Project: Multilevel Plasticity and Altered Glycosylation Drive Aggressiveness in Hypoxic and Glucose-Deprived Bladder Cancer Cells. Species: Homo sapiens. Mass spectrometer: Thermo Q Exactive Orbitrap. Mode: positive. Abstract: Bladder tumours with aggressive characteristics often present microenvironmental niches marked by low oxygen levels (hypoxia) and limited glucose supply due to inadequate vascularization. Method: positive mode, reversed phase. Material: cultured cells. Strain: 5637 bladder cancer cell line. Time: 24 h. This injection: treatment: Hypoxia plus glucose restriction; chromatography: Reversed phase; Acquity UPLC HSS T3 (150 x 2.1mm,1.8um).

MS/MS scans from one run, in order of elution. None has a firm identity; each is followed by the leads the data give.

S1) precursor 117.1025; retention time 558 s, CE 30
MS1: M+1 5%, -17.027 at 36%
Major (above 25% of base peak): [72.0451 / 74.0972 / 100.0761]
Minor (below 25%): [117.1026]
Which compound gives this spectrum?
Likely 1,1-diethylurea, CCN(CC)C(N)=O (C5H12N2O, [M+H]+). Class: Organic carbonic acids and derivatives.
Assigned peaks: m/z 72.0451 C3H6NO+ loss of C2H7N; m/z 74.0972 C4H12N+ loss of HNCO; m/z 100.0761 C5H10NO+ loss of NH3; m/z 117.1026 C5H13N2O+ (precursor)
Possible structures for C5H12N2O [M+H]+ (probability): 1,1-diethylurea, CCN(CC)C(N)=O (75%); other (25%)

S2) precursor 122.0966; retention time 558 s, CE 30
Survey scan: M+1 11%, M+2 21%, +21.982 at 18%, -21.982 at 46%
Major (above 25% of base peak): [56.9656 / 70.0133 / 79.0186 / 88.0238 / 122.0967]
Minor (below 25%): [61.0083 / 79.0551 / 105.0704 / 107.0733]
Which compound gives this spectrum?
C8H12N+; most likely C8H11N as [M+H]+. No structure assigned. Some main peaks are unassigned, so the spectrum may be mixed.

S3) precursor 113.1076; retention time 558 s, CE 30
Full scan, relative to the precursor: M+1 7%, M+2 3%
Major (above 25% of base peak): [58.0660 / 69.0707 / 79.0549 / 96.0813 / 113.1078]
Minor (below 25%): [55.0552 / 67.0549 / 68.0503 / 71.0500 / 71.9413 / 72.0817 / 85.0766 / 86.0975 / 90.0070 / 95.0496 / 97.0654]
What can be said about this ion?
C6H13N2+; most likely C6H12N2 as [M+H]+. No structure assigned.
Assigned peaks: m/z 55.0552 C4H7+ loss of C2H6N2; m/z 58.0660 C3H8N+ loss of C3H5N; m/z 67.0549 C5H7+ loss of CH6N2; m/z 68.0503 C4H6N+ loss of C2H7N; m/z 69.0707 C5H9+ loss of CH4N2; m/z 72.0817 C4H10N+ loss of C2H3N; m/z 85.0766 C4H9N2+ loss of C2H4; m/z 86.0975 C5H12N+ loss of HCN; m/z 96.0813 C6H10N+ loss of NH3; m/z 113.1078 C6H13N2+ (precursor)

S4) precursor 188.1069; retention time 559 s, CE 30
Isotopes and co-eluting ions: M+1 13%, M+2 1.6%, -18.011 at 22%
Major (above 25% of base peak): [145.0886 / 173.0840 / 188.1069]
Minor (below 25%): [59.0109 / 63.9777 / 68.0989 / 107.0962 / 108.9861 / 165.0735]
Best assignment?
Tentative composition C12H14NO+.
Assigned peaks: m/z 145.0886 C10H11N+•; m/z 173.0840 C11H11NO+•; m/z 188.1069 C12H14NO+ (precursor)
Possible structures for C12H13NO [M+H]+ (probability): 7-methoxy-1,4-dimethylisoquinoline, COc1ccc2c(C)cnc(C)c2c1 (5%); 2-ethyl-7-methoxyquinoline, CCc1ccc2ccc(OC)cc2n1 (3%); 6-methoxy-4,8-dimethylquinoline, COc1cc(C)c2nccc(C)c2c1 (in silico) (3%); other (89%)

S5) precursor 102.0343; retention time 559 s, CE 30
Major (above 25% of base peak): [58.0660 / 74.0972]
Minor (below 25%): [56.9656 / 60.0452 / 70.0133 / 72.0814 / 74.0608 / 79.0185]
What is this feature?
Unassigned. The spectrum may be mixed.

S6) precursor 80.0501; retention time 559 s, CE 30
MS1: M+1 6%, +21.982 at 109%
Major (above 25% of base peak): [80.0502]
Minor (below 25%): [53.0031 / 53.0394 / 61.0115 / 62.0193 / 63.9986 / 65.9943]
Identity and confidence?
Mass differences fit HCN to 53.0394. Low-mass fragments fit 53.0394 C4H5+.

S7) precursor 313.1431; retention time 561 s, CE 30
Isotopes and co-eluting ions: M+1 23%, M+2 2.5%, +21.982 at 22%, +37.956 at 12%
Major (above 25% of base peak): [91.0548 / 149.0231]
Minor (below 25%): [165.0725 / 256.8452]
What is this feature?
Tentatively Benzyl butyl phthalate, CCCCOC(=O)c1ccccc1C(=O)OCc1ccccc1 or a related isomer (C19H20O4, [M+H]+). Class: Benzene and substituted derivatives.
Assigned peaks: m/z 91.0548 C7H7+; m/z 149.0231 C8H5O3+
Possible structures for C19H20O4 [M+H]+ (probability): Benzyl butyl phthalate, CCCCOC(=O)c1ccccc1C(=O)OCc1ccccc1 (64%); other (36%)

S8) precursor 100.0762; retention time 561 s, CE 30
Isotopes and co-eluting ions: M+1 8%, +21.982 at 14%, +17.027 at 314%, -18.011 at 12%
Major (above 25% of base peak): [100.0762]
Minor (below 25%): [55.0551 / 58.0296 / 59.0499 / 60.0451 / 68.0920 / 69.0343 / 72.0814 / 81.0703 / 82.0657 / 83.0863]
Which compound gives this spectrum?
Tentative composition C5H10NO+.
Assigned peaks: m/z 55.0551 C4H7+ loss of CH3NO; m/z 58.0296 C2H4NO+ loss of C3H6; m/z 59.0499 C3H7O+ loss of C2H3N; m/z 60.0451 C2H6NO+ loss of C3H4; m/z 69.0343 C4H5O+ loss of CH5N; m/z 82.0657 C5H8N+ loss of H2O; m/z 100.0762 C5H10NO+ (precursor)
Possible structures for C5H9NO [M+H]+ (probability): alpha-Valerolactam, CCCC1NC1=O (10%); other (90%)

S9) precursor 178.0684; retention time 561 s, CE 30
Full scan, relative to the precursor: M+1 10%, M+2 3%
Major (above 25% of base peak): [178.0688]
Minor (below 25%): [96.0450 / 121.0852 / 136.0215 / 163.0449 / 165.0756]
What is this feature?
Composition C10H12NS+; not identified further. A better scan would help confirm this.
Assigned peaks: m/z 136.0215 C7H6NS+ loss of C3H6; m/z 163.0449 C9H9NS+•; m/z 178.0688 C10H12NS+ (precursor)

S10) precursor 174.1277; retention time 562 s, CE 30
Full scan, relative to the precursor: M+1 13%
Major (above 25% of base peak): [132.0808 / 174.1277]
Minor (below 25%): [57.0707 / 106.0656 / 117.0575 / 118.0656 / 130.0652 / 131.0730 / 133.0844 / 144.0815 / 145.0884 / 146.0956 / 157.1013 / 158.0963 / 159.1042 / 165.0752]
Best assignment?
Likely 2,2,4-Trimethyl-1,2-dihydroquinoline, CC1=CC(C)(C)Nc2ccccc21 (C12H15N, [M+H]+). Class: Quinolines and derivatives.
Assigned peaks: m/z 106.0656 C7H8N+ loss of C5H8; m/z 118.0656 C8H8N+ loss of C4H8; m/z 132.0808 C9H10N+ loss of C3H6; m/z 144.0815 C10H10N+ loss of C2H6; m/z 145.0884 C10H11N+•; m/z 158.0963 C11H12N+ loss of CH4; m/z 159.1042 C11H13N+•; m/z 174.1277 C12H16N+ (precursor)
Possible structures for C12H15N [M+H]+ (probability): 2,2,4-Trimethyl-1,2-dihydroquinoline, CC1=CC(C)(C)Nc2ccccc21 (88%); other (12%)

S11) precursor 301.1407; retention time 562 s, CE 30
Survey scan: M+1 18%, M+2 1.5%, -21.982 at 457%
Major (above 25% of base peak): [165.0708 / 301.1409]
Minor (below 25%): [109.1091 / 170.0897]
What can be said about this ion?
Tentative composition C16H22NaO4+.

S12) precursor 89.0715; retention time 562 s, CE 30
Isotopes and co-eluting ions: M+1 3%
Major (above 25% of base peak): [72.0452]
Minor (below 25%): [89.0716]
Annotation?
C3H9N2O+; most likely C3H8N2O as [M+H]+. No structure assigned.
Assigned peaks: m/z 72.0452 C3H6NO+ loss of NH3; m/z 89.0716 C3H9N2O+ (precursor)
Possible structures for C3H8N2O [M+H]+ (probability): 1,1-Dimethylurea, CN(C)C(N)=O (7%); beta-alaninamide, NCCC(N)=O (7%); other (86%)

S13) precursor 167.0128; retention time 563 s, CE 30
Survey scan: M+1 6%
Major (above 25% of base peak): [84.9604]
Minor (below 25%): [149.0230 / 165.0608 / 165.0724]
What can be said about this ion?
Reads as inorganic or metal-containing ion.

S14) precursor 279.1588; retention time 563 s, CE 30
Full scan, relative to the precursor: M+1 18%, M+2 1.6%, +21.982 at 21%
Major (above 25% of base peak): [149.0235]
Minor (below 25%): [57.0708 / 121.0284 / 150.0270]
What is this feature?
Tentatively Dibutyl phthalate, CCCCOC(=O)c1ccccc1C(=O)OCCCC or a related isomer (C16H22O4, [M+H]+). Class: Benzene and substituted derivatives.
Assigned peaks: m/z 57.0708 C4H9+; m/z 149.0235 C8H5O3+
Possible structures for C16H22O4 [M+H]+ (probability): Dibutyl phthalate, CCCCOC(=O)c1ccccc1C(=O)OCCCC (68%); Diisobutyl phthalate, CC(C)COC(=O)c1ccccc1C(=O)OCC(C)C (9%); other (23%)

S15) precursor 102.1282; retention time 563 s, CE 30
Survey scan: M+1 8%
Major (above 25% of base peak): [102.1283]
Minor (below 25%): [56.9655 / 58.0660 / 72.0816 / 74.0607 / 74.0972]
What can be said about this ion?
Likely Triethylamine, CCN(CC)CC (C6H15N, [M+H]+). Class: Organonitrogen compounds.
Assigned peaks: m/z 58.0660 C3H8N+ loss of C3H8; m/z 72.0816 C4H10N+ loss of C2H6; m/z 74.0972 C4H12N+ loss of C2H4; m/z 102.1283 C6H16N+ (precursor)
Possible structures for C6H15N [M+H]+ (probability): Triethylamine, CCN(CC)CC (76%); other (24%)

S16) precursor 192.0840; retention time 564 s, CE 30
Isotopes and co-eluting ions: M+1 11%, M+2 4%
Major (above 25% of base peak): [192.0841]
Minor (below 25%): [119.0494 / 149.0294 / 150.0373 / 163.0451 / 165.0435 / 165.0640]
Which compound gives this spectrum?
Composition C11H14NS+; not identified further.
Assigned peaks: m/z 149.0294 C8H7NS+•; m/z 150.0373 C8H8NS+ loss of C3H6; m/z 163.0451 C9H9NS+•; m/z 192.0841 C11H14NS+ (precursor)
